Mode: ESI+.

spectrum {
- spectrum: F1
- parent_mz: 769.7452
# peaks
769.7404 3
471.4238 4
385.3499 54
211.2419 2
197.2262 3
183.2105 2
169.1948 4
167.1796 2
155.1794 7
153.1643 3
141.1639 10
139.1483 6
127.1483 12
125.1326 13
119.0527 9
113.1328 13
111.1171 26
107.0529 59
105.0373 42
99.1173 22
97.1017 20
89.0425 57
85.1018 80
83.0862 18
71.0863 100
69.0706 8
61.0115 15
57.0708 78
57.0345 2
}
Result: By mass alone: 141.1639 C10H21+, 139.1483 C10H19+, 127.1483 C9H19+, 125.1326 C9H17+, 113.1328 C8H17+, 111.1171 C8H15+, 99.1173 C7H15+, 97.1017 C7H13+, 85.1018 C6H13+, 83.0862 C6H11+, 71.0863 C5H11+, 69.0706 C5H9+. Retention 50.0 min.

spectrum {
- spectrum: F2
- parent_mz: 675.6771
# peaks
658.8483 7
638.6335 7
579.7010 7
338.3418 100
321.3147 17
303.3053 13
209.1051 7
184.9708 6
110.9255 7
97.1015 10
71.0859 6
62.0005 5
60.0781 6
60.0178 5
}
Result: Ion formula C44H87N2O2+; adduct and structure open. A better scan would help confirm this. Retention 54.0 min.

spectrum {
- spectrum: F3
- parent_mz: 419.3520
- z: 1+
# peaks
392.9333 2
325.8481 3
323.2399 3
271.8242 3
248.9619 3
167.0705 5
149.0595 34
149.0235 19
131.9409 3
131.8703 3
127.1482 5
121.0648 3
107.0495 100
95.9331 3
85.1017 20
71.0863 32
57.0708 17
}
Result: C27H47O3+; most likely C27H46O3 as [M+H]+. No structure assigned. Class: Fatty Acyls. Retention 52.7 min.
Peaks:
- 57.0708 = C4H9+
- 71.0863 = C5H11+
- 85.1017 = C6H13+
- 107.0495 = C7H7O+
- 127.1482 = C9H19+
- 149.0595 = C9H9O2+
- 167.0705 = C9H11O3+
Possible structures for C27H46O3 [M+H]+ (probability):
- octadecyl 3-(4-hydroxyphenyl)propanoate, CCCCCCCCCCCCCCCCCCOC(=O)CCc1ccc(O)cc1, p=29%
- something else, p=71%

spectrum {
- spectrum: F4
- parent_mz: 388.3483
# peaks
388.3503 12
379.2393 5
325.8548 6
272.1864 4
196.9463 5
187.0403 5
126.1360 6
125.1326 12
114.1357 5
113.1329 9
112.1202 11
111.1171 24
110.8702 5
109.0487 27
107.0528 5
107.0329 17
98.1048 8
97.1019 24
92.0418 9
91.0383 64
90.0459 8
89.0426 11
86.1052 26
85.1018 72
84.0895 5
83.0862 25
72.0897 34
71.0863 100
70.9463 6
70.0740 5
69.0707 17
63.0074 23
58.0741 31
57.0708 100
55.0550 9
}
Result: By mass alone: 125.1326 C9H17+, 113.1329 C8H17+, 111.1171 C8H15+, 97.1019 C7H13+, 85.1018 C6H13+, 83.0862 C6H11+, 71.0863 C5H11+, 69.0707 C5H9+, 55.0550 C4H7+. Retention 50.0 min.

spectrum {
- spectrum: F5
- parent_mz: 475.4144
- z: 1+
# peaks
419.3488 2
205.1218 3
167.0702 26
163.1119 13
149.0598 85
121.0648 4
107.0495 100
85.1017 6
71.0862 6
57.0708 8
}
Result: Likely octadecyl 3-(3-tert-butyl-4-hydroxyphenyl)propanoate, CCCCCCCCCCCCCCCCCCOC(=O)CCc1ccc(O)c(C(C)(C)C)c1 or a close isomer (C31H54O3, [M+H]+). Retention 51.0 min.
Peaks:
- 57.0708 = C4H9+
- 71.0862 = C5H11+
- 85.1017 = C6H13+
- 107.0495 = C7H7O+
- 149.0598 = C9H9O2+
- 163.1119 = C11H15O+
- 167.0702 = C9H11O3+
Possible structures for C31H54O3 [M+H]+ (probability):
- octadecyl 3-(3-tert-butyl-4-hydroxyphenyl)propanoate, CCCCCCCCCCCCCCCCCCOC(=O)CCc1ccc(O)c(C(C)(C)C)c1, p=71%
- tetradecyl 3-(3,5-ditert-butyl-4-hydroxyphenyl)propanoate, CCCCCCCCCCCCCCOC(=O)CCc1cc(C(C)(C)C)c(O)c(C(C)(C)C)c1, p=4%
- something else, p=25%

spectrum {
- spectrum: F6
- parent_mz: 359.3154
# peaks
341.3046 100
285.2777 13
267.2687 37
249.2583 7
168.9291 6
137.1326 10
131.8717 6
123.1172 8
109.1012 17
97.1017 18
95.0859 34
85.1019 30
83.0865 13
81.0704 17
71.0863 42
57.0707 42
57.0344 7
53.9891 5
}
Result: Likely the lipid MG 18:0 (C21H42O4, [M+H]+). Retention 51.1 min.
Peaks:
- 57.0344 = C3H5O+
- 57.0707 = C4H9+
- 71.0863 = C5H11+
- 81.0704 = C6H9+
- 83.0865 = C6H11+
- 85.1019 = C6H13+
- 95.0859 = C7H11+
- 97.1017 = C7H13+
- 109.1012 = C8H13+
- 123.1172 = C9H15+
- 137.1326 = C10H17+
- 249.2583 = C18H33+ (C3H10O4 lost)
- 267.2687 = C18H35O+ (C3H8O3 lost)

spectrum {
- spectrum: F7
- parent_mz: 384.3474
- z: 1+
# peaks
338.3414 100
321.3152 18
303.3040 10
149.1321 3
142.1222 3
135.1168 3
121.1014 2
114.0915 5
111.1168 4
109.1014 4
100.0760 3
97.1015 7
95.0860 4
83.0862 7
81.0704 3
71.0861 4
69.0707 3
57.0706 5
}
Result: Ion formula C23H46NO3+; adduct and structure open. Retention 52.9 min.

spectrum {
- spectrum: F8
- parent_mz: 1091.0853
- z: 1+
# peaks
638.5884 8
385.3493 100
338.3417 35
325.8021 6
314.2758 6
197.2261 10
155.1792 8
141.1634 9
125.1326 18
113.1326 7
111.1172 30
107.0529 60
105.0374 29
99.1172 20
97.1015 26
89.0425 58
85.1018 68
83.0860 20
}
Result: By mass alone: 125.1326 C9H17+, 113.1326 C8H17+, 111.1172 C8H15+, 99.1172 C7H15+, 97.1015 C7H13+, 85.1018 C6H13+, 83.0860 C6H11+. Retention 49.9 min.

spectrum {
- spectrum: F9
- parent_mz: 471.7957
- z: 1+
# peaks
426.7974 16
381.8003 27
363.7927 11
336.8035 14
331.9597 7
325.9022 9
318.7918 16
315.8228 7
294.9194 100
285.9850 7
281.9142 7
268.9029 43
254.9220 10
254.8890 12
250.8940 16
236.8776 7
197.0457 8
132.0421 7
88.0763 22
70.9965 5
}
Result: Reads as inorganic or metal-containing ion. Retention 54.1 min.

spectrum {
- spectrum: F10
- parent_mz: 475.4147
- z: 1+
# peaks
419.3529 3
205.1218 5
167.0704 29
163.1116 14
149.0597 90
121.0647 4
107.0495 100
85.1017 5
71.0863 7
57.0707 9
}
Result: Likely octadecyl 3-(3-tert-butyl-4-hydroxyphenyl)propanoate, CCCCCCCCCCCCCCCCCCOC(=O)CCc1ccc(O)c(C(C)(C)C)c1 or a close isomer (C31H54O3, [M+H]+). Retention 53.7 min.
Peaks:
- 57.0707 = C4H9+
- 71.0863 = C5H11+
- 85.1017 = C6H13+
- 107.0495 = C7H7O+
- 121.0647 = C8H9O+
- 149.0597 = C9H9O2+
- 163.1116 = C11H15O+
- 167.0704 = C9H11O3+
Possible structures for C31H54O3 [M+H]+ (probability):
- octadecyl 3-(3-tert-butyl-4-hydroxyphenyl)propanoate, CCCCCCCCCCCCCCCCCCOC(=O)CCc1ccc(O)c(C(C)(C)C)c1, p=71%
- tetradecyl 3-(3,5-ditert-butyl-4-hydroxyphenyl)propanoate, CCCCCCCCCCCCCCOC(=O)CCc1cc(C(C)(C)C)c(O)c(C(C)(C)C)c1, p=4%
- something else, p=25%

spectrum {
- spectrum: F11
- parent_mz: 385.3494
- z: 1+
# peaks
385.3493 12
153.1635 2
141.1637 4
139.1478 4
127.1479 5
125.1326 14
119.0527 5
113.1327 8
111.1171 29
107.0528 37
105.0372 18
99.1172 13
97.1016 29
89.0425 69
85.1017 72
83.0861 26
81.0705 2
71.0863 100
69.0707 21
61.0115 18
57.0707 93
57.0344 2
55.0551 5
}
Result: Ion formula probably C23H46NO3+. The selected precursor is its M+1 isotope peak. Retention 50.0 min.

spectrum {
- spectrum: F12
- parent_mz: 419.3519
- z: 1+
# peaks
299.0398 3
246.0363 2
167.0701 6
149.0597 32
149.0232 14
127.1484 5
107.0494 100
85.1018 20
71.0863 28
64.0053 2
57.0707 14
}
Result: C27H47O3+; most likely C27H46O3 as [M+H]+. No structure assigned. Retention 50.4 min.
Peaks:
- 57.0707 = C4H9+
- 71.0863 = C5H11+
- 85.1018 = C6H13+
- 107.0494 = C7H7O+
- 127.1484 = C9H19+
- 149.0597 = C9H9O2+
- 167.0701 = C9H11O3+
Possible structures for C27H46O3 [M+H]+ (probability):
- octadecyl 3-(4-hydroxyphenyl)propanoate, CCCCCCCCCCCCCCCCCCOC(=O)CCc1ccc(O)cc1, p=29%
- something else, p=71%

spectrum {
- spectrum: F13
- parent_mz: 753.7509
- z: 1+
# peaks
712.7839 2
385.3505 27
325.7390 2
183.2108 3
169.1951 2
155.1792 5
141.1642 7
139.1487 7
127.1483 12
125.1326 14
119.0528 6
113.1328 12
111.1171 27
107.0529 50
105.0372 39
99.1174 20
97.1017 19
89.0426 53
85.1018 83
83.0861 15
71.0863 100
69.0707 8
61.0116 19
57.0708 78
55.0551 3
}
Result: By mass alone: 141.1642 C10H21+, 139.1487 C10H19+, 127.1483 C9H19+, 125.1326 C9H17+, 113.1328 C8H17+, 111.1171 C8H15+, 99.1174 C7H15+, 97.1017 C7H13+, 85.1018 C6H13+, 83.0861 C6H11+, 71.0863 C5H11+. Retention 49.9 min.

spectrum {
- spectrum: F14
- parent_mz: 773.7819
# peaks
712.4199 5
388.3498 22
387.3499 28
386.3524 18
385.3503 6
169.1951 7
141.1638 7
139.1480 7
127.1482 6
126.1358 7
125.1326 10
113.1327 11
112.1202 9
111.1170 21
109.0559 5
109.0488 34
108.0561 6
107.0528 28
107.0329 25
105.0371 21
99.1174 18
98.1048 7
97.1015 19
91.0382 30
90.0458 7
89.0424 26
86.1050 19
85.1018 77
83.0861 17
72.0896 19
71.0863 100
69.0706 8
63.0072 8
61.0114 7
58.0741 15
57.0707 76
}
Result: By mass alone: 141.1638 C10H21+, 127.1482 C9H19+, 125.1326 C9H17+, 113.1327 C8H17+, 111.1170 C8H15+, 99.1174 C7H15+, 97.1015 C7H13+, 85.1018 C6H13+, 83.0861 C6H11+, 71.0863 C5H11+, 69.0706 C5H9+. Retention 50.1 min.

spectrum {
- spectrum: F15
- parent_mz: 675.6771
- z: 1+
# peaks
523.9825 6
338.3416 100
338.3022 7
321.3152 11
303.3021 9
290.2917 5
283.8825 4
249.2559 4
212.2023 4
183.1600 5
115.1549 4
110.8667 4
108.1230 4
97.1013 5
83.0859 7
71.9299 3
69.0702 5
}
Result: Ion formula C44H87N2O2+; adduct and structure open. Retention 51.1 min.

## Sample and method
Sample origin: Natronolimnobius baerhuensis
MS platform: Q Exactive
Strain: JCM 12253
Material: archaeal cells, intact polar lipids
Data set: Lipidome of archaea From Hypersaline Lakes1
Tags: hypersaline lakes, lipids, archaea, sulfur-respiring haloarchaea
